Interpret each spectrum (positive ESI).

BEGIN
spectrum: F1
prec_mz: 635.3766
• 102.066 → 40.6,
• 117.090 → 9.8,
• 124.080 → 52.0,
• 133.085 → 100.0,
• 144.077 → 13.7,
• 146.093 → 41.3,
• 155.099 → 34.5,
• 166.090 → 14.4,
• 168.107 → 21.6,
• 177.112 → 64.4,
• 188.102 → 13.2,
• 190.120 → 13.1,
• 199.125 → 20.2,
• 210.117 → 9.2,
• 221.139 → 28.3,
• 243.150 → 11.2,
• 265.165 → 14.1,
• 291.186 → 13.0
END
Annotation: [M+H]+ of C28H58O15; probably HO-PEG14-OH, OCCOCCOCCOCCOCCOCCOCCOCCOCCOCCOCCOCCOCCOCCO or a near isomer. Confidence 0.88. Retention time: 456 s.
Possible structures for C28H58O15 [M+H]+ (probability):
HO-PEG14-OH, OCCOCCOCCOCCOCCOCCOCCOCCOCCOCCOCCOCCOCCOCCO (0.43)
none of these (0.57)
Peaks:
117.090 = C6H13O2+
133.085 = C6H13O3+
177.112 = C8H17O4+
221.139 = C10H21O5+
265.165 = C12H25O6+

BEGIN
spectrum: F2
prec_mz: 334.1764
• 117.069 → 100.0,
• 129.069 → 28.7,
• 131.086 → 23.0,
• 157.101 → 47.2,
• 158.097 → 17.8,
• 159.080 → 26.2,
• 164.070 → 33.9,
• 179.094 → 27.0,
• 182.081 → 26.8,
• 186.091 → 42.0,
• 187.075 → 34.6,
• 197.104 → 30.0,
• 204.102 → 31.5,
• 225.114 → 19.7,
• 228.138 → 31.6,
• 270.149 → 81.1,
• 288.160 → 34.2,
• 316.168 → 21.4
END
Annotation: Neutral losses: H2O to 316.168. Tentative formulas, best first: C14H28N3O4S+, score 0.39. Retention time: 456 s.

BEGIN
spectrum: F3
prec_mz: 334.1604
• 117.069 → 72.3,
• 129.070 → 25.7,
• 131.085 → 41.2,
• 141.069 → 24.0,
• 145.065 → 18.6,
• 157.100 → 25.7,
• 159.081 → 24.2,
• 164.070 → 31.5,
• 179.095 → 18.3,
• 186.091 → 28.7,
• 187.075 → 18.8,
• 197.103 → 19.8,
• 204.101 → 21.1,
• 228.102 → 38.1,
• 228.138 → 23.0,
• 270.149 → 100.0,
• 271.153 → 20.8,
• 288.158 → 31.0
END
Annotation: Best ion formula, uncertain: C18H24NO5+. Confidence 0.53. Retention time: 461 s.
Possible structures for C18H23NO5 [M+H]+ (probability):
O=C(O)C1CCCCCCc2cccc(c2)CC(C(=O)O)C(=O)N1 (0.07)
O=C(O)C1CCCCCCc2ccccc2CC(C(=O)O)C(=O)N1 (0.04)
none of these (0.89)
Peaks:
117.069 = C9H9+
131.085 = C10H11+
141.069 = C11H9+ loss of C7H15NO5
145.065 = C10H9O+ loss of C8H15NO4
157.100 = C12H13+ loss of C6H11NO5
159.081 = C11H11O+ loss of C7H13NO4
164.070 = C9H10NO2+ loss of C9H14O3
186.091 = C12H12NO+ loss of C6H12O4
187.075 = C12H11O2+ loss of C6H13NO3
204.101 = C12H14NO2+ loss of C6H10O3
228.102 = C14H14NO2+ loss of C4H10O3
228.138 = C15H18NO+ loss of C3H6O4
270.149 = C17H20NO2+ loss of CH2O2 + H2O
288.158 = C17H22NO3+ loss of CH2O2

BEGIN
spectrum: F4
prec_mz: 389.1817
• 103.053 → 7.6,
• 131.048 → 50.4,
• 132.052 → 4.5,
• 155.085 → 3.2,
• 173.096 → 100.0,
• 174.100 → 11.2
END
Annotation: Tentative formulas, best first: C24H25N2O3+, score 0.14. Retention time: 462 s.

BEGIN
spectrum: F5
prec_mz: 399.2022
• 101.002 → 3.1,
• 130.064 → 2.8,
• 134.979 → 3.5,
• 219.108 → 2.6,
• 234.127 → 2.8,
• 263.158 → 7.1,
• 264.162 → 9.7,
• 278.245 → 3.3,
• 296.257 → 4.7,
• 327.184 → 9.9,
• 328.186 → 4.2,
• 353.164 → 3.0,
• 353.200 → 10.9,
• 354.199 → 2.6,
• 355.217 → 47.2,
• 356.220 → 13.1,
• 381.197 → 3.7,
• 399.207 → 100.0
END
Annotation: Neutral losses: CH2O2 to 353.200. Tentative formulas, best first: C18H31N4O4S+, score 0.12. Retention time: 465 s.

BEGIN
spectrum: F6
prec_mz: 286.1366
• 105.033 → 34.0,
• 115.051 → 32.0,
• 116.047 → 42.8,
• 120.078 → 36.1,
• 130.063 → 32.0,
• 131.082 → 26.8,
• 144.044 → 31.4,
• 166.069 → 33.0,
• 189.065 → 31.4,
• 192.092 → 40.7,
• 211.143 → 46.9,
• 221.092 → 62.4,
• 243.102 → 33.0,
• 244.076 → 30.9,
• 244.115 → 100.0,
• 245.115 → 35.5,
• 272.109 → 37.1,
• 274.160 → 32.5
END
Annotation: Best ion formula, uncertain: C15H21NNaO3+. This ion alone may not settle the call. Confidence 0.58. Retention time: 467 s.
Peaks:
105.033 = C7H5O+ loss of C8H16NNaO2
144.044 = C9H6NO+ loss of C6H15NaO2

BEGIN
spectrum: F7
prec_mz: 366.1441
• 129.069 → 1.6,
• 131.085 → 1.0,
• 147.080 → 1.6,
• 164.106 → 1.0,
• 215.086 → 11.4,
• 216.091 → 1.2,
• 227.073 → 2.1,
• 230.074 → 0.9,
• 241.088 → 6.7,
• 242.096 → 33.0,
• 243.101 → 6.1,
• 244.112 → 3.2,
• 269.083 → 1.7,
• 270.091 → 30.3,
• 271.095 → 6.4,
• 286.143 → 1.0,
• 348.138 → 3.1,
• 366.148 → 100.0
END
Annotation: Tentative formulas, best first: C20H20N3O4+, score 0.13; C17H24N3O4S+, score 0.09. Retention time: 469 s.

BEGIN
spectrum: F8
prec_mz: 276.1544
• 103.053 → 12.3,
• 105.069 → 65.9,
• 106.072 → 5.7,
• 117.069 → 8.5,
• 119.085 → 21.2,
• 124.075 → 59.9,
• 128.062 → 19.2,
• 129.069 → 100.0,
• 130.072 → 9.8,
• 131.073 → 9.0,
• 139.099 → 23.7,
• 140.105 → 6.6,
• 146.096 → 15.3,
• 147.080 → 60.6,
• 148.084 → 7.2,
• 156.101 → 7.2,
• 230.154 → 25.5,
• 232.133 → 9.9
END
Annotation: Ion C16H22NO3+, likely [M+H]+ of C16H21NO3; structure open. Confidence 0.75. Retention time: 470 s.
Peaks:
103.053 = C8H7+ loss of C8H15NO3
105.069 = C8H9+ loss of C8H13NO3
117.069 = C9H9+ loss of C7H13NO3
119.085 = C9H11+ loss of C7H11NO3
124.075 = C7H10NO+ loss of C9H12O2
140.105 = C8H14NO+ loss of C8H8O2
146.096 = C10H12N+ loss of C6H10O3
147.080 = C10H11O+ loss of C6H11NO2
156.101 = C8H14NO2+ loss of C8H8O
230.154 = C15H20NO+ loss of CH2O2
232.133 = C14H18NO2+ loss of C2H4O

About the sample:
Organism: Photorhabdus or Xenorhabdus
Mass spectrometer: impact
Preparation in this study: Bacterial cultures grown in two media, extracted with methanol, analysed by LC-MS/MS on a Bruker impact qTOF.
Method: Bruker impact qTOF LC-MS/MS
Extract: methanol
Material: bacterial culture extract
Study: PhotoXeno Thai screen
